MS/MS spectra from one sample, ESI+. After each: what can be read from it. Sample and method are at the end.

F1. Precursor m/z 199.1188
74.0966	100	C4H12N+
107.0608	72	C6H7N2+ (loss of C2H8N2O2)
81.0450	60	C4H5N2+
124.0875	53	C6H10N3+ (loss of C2H5NO2)
152.0824	34	C7H10N3O+ (loss of CH5NO)
70.0653	27	C4H8N+
181.1097	24
95.0608	21	C5H7N2+
125.0716	19	C6H9N2O+ (loss of C2H6N2O)
100.0760	15	C5H10NO+ (loss of C3H5N3O)
55.0545	14	C4H7+
142.0978	14	C6H12N3O+ (loss of C2H3NO)
72.0445	11	C3H6NO+
153.1152	11
80.0496	9	C5H6N+
136.0867	8	C7H10N3+ (loss of CH5NO2)
83.0604	8	C4H7N2+
84.0450	6	C4H6NO+
81.0698	6	C6H9+
84.0815	6	C5H10N+
110.0710	6	C5H8N3+ (loss of C3H7NO2)
82.0654	5	C5H8N+
-> Likely formula C8H14N4O2 ([M+H]+, ion C8H15N4O2+). Observed at 0.7 min.
Possible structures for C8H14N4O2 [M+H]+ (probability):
NCC(=O)NC(CO)Cc1cnc[nH]1 (35%)
none of these (65%)

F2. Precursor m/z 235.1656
84.0441	100	C4H6NO+
118.0861	82	C5H12NO2+
130.0497	76
88.0390	62	C3H6NO2+
56.0493	45	C3H6N+
102.0547	41	C4H8NO2+
160.0604	40
60.0442	31	C2H6NO+
74.0598	30	C3H8NO+
128.0705	28	C6H10NO2+
100.0391	26	C4H6NO2+
70.0648	22	C4H8N+
130.0750	16
84.0805	14	C5H10N+
98.0598	11	C5H8NO+
106.0496	10	C3H8NO3+
118.0497	10	C4H8NO3+
114.0547	10	C5H8NO2+
171.0767	10
148.0602	10	C5H10NO4+ (loss of C5H13N)
130.0862	10	C6H12NO2+
144.0655	9
-> Tentative composition C10H23N2O4+. Likely class: Carboxylic acids and derivatives. Observed at 0.8 min.

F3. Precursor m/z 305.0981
84.0436	100	C4H6NO+
130.0488	62	C5H8NO3+
148.0592	34
102.0540	34	C4H8NO2+
140.0331	21	C6H6NO3+
305.0971	9	precursor
58.0646	8	C3H8N+
94.0279	7	C5H4NO+
128.0695	7	C6H10NO2+
70.0644	7	C4H8N+
195.0748	5
85.0276	5	C4H5O2+
138.0538	5	C7H8NO2+
84.0800	4	C5H10N+
259.0905	4
86.0592	4	C4H8NO+
104.0696	4
157.0594	3
68.0488	3
175.0701	3
114.0540	3
130.0852	2
-> Likely formula C11H16N2O8 ([M+H]+, ion C11H17N2O8+). Likely class: Carboxylic acids and derivatives. This scan alone may not settle the call. Observed at 0.9 min.

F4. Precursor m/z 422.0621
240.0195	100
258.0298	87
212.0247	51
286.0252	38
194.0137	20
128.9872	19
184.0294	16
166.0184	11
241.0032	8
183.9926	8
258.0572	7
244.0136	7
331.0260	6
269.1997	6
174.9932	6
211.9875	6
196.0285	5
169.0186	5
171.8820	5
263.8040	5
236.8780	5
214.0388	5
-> Not annotated. Observed at 1.1 min.

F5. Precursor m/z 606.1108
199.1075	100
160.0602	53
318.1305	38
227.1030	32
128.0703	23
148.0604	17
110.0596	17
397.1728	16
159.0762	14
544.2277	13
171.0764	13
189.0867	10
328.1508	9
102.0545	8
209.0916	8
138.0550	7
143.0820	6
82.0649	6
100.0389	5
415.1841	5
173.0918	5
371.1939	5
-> Fragments with one fitting formula: 173.0918 C7H13N2O3+, 171.0764 C7H11N2O3+, 160.0602 C6H10NO4+, 159.0762 C6H11N2O3+, 148.0604 C5H10NO4+, 138.0550 C7H8NO2+, 128.0703 C6H10NO2+, 110.0596 C6H8NO+, 102.0545 C4H8NO2+, 100.0389 C4H6NO2+, 82.0649 C5H8N+. Ranked ion formulas (unconfirmed): C18H30N3O16P2+ 0.23. Observed at 1.1 min.

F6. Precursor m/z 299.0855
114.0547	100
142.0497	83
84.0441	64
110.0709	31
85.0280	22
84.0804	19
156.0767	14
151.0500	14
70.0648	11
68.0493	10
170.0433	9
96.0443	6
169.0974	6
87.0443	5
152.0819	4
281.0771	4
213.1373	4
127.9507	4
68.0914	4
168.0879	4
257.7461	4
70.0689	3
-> Fragments with one fitting formula: 169.0974 C8H13N2O2+, 156.0767 C6H10N3O2+, 142.0497 C6H8NO3+, 114.0547 C5H8NO2+, 110.0709 C5H8N3+, 96.0443 C5H6NO+, 87.0443 C4H7O2+, 85.0280 C4H5O2+, 84.0804 C5H10N+, 84.0441 C4H6NO+, 70.0648 C4H8N+, 68.0493 C4H6N+. Commonly read as 110.0709 (histidine immonium), 84.0804 (lysine or pipecolate immonium), 84.0441 (glutamate or glutamine fragment), though other structures fit. Ranked ion formulas (unconfirmed): C10H16N2NaO7+ 0.16. Observed at 1.1 min.

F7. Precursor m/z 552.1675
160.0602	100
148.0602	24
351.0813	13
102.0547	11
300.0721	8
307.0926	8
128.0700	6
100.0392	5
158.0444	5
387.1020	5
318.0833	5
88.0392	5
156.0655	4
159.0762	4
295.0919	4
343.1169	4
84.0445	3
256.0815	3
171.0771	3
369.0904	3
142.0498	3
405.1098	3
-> Fragments with one fitting formula: 160.0602 C6H10NO4+, 158.0444 C6H8NO4+, 148.0602 C5H10NO4+, 128.0700 C6H10NO2+, 102.0547 C4H8NO2+, 100.0392 C4H6NO2+. Observed at 1.1 min.

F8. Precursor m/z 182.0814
94.0479	100
136.0757	93	C8H10NO+ (loss of CH2O2)
164.0706	85	C9H10NO2+ (loss of H2O)
93.0446	65
122.0599	48	C7H8NO+ (loss of C2H4O2)
146.0600	33	C9H8NO+ (loss of 2 H2O)
80.0493	25	C5H6N+
182.0818	22	precursor
91.0539	22	C7H7+ (loss of C2H5NO3)
108.0804	13	C7H10N+ (loss of C2H2O3)
70.9576	13
86.0597	13	C4H8NO+ (loss of C5H4O2)
154.0860	13	C8H12NO2+ (loss of CO)
70.0648	13	C4H8N+
164.0544	12
126.0550	10	C6H8NO2+ (loss of C3H4O)
56.0495	10	C3H6N+
95.0603	9
55.0542	9	C4H7+
118.0651	9	C8H8N+ (loss of CH2O2 + H2O)
154.0494	8	C7H8NO3+ (loss of C2H4)
69.0332	8	C4H5O+
-> Likely formula C9H11NO3 ([M+H]+, ion C9H12NO3+). Observed at 1.2 min.

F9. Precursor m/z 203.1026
70.0648	100	C4H8N+
84.0441	27	C4H6NO+
56.0493	24	C3H6N+
98.0599	19	C5H8NO+
112.0755	10	C6H10NO+ (loss of C2H5NO3)
115.0867	9	C5H11N2O+ (loss of C3H4O3)
84.0805	9	C5H10N+
130.0497	9	C5H8NO3+ (loss of C3H7NO)
144.0653	8	C6H10NO3+ (loss of C2H5NO)
72.0442	8	C3H6NO+
60.0443	8	C2H6NO+
90.0547	8	C3H8NO2+
86.0597	7	C4H8NO+
82.0651	7	C5H8N+
116.0708	7	C5H10NO2+ (loss of C3H5NO2)
74.0597	7	C3H8NO+
101.0713	6	C4H9N2O+
85.0476	6
125.0790	5
114.0548	5	C5H8NO2+ (loss of C3H7NO2)
134.0966	5
161.0925	5	C6H13N2O3+ (loss of C2H2O)
-> Likely formula C8H14N2O4 ([M+H]+, ion C8H15N2O4+). Likely class: Carboxylic acids and derivatives. Observed at 1.2 min.

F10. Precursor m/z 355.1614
165.0658	100	C8H9N2O2+
137.0709	16	C7H9N2O+
134.0599	12	C8H8NO+
128.0704	11	C6H10NO2+
162.0552	8	C9H8NO2+
180.0657	7	C9H10NO3+
225.0875	5	C10H13N2O4+
191.1026	4	C7H15N2O4+
208.0609	4	C10H10NO4+
123.0551	4
70.0649	2
85.0281	2
135.0446	2
173.0919	2
96.0442	2
84.0442	2
130.0495	2
309.1082	2
84.0807	2
152.0712	1
-> Likely formula C15H22N4O6 ([M+H]+, ion C15H23N4O6+). Observed at 1.2 min.

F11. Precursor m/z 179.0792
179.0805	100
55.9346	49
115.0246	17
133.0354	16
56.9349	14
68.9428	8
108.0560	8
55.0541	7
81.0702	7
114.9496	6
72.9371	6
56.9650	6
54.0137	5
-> Fragments with one fitting formula: 81.0702 C6H9+, 55.0541 C4H7+. Observed at 1.3 min.

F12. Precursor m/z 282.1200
151.0804	100
150.0773	97	C6H8N5+
74.0597	21	C3H8NO+
136.0757	8	C8H10NO+
182.0812	4	C9H12NO3+
165.0546	4
70.0648	4
56.0494	3
57.0696	3
87.0440	3
85.0284	3
57.0333	2
89.0594	2
69.0698	2
147.0444	2
73.0277	2
142.9814	2
84.0438	2
153.1020	1
94.8750	1
207.7842	1
84.0658	1
-> Ion formula C11H16N5O4+; adduct and structure open. Likely class: Purine nucleosides. Observed at 1.5 min.

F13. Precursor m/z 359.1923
84.0442	100	C4H6NO+
189.1234	80	C8H17N2O3+
84.0806	66	C5H10N+
129.1021	37	C6H13N2O+
222.9931	22
195.1128	17	C10H15N2O2+
171.0767	14	C7H11N2O3+
241.0037	13
70.0650	12	C4H8N+
130.0861	11	C6H12NO2+
143.0815	9	C6H11N2O2+
171.1133	7	C8H15N2O2+
136.0619	7
126.0916	6	C7H12NO+
147.1127	6	C6H15N2O2+
129.0657	5	C5H9N2O2+
130.0499	5	C5H8NO3+
153.1019	4
116.0702	4
168.9810	3
181.9905	3
112.0864	3
-> Likely formula C15H26N4O6 ([M+H]+, ion C15H27N4O6+). Likely class: Carboxylic acids and derivatives. Observed at 1.5 min.
Possible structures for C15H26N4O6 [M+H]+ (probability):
CC(=O)NCCCCC(NC(=O)C(CCC(N)=O)NC(C)=O)C(=O)O (in silico) (10%)
CC(=O)NCCCCC(NC(=O)C(C)NC(=O)CNC(C)=O)C(=O)O (4%)
none of these (86%)

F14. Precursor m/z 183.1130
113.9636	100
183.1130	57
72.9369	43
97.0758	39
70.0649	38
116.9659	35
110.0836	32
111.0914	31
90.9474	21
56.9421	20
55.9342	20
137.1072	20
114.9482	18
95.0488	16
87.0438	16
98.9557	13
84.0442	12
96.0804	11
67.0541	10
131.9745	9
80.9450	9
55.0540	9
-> Likely formula C9H14N2O2 ([M+H]+, ion C9H15N2O2+). Observed at 1.6 min.

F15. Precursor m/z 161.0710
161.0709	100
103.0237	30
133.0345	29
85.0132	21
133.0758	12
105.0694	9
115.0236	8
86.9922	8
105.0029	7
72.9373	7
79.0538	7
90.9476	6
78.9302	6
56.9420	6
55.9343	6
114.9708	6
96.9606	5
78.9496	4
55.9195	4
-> Precursor loses CO to 133.0758. Fragments with one fitting formula: 133.0758 C8H9N2+, 105.0694 C8H9+, 79.0538 C6H7+. Observed at 1.6 min.

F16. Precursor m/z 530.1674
240.0561	100
241.0640	18
285.0534	13
242.0721	10
186.0087	8	C3H9ClN3O2S+
356.1223	5
198.7775	5
184.0986	4
-> Tentative composition C30H29ClN3O2S+. Observed at 1.7 min.
Possible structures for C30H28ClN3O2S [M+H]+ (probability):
Cc1cc2oc(=O)cc(CSc3nnc(Cc4cccc5ccccc45)n3C3CCCCC3)c2cc1Cl (46%)
none of these (54%)

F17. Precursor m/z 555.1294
555.1296	100	precursor
375.0664	29	C8H20N2NaO11S+
475.1552	17
297.1072	16
185.0418	11
332.0951	10
346.1108	8
228.0477	8
364.1225	8
231.0466	8
95.0102	7	C3H4NaO2+
200.0535	6
278.6977	6
187.1070	5	C8H15N2O3+
249.9211	5
196.1951	5
-> Likely formula C18H32N2O12S2 ([M+Na]+, ion C18H32N2NaO12S2+). Likely class: Organooxygen compounds. Another ion of the same compound would help confirm this. Observed at 1.9 min.

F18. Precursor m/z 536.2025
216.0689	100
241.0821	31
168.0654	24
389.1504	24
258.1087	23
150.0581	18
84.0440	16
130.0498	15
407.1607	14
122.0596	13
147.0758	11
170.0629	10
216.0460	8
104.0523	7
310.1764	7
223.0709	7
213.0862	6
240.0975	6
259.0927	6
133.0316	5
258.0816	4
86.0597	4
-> Fragments with one fitting formula: 168.0654 C8H10NO3+, 147.0758 C5H11N2O3+, 130.0498 C5H8NO3+, 122.0596 C7H8NO+, 84.0440 C4H6NO+. Commonly read as 84.0440 (glutamate or glutamine fragment), though other structures fit. Observed at 2.0 min.

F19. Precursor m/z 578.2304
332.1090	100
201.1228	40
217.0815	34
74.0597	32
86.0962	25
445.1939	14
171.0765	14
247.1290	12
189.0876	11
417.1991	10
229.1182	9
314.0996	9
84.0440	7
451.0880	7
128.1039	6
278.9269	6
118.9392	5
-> Fragments with one fitting formula: 171.0765 C7H11N2O3+, 86.0962 C5H12N+, 84.0440 C4H6NO+, 74.0597 C3H8NO+. Commonly read as 86.0962 (leucine or isoleucine immonium), though other structures fit. Ranked ion formulas (unconfirmed): C22H36N5O13+ 0.15. Observed at 2.1 min.

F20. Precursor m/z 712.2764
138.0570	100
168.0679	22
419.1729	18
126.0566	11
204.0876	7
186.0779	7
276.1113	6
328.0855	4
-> Likely formula C28H45N3O18 ([M+H]+, ion C28H46N3O18+). Some main peaks are unassigned, so the spectrum may be mixed. Observed at 2.1 min.

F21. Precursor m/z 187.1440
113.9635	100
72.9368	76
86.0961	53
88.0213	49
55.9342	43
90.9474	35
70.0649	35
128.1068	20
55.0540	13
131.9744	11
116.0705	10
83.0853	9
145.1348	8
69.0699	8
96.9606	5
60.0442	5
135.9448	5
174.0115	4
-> Ion formula C9H19N2O2+; adduct and structure open. This scan alone may not settle the call. Some main peaks are unassigned, so the spectrum may be mixed. Observed at 2.1 min.

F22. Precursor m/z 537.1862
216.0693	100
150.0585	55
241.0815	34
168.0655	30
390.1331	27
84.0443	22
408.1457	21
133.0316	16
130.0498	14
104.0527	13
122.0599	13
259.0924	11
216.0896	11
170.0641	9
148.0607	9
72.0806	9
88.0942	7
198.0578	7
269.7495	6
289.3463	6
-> Fragments with one fitting formula: 168.0655 C8H10NO3+, 130.0498 C5H8NO3+, 122.0599 C7H8NO+, 84.0443 C4H6NO+, 72.0806 C4H10N+. Commonly read as 84.0443 (glutamate or glutamine fragment), though other structures fit. Observed at 2.3 min.

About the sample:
Species: Amycolatopsis japonicum
Acquired on: Orbitrap ID-X
Preparation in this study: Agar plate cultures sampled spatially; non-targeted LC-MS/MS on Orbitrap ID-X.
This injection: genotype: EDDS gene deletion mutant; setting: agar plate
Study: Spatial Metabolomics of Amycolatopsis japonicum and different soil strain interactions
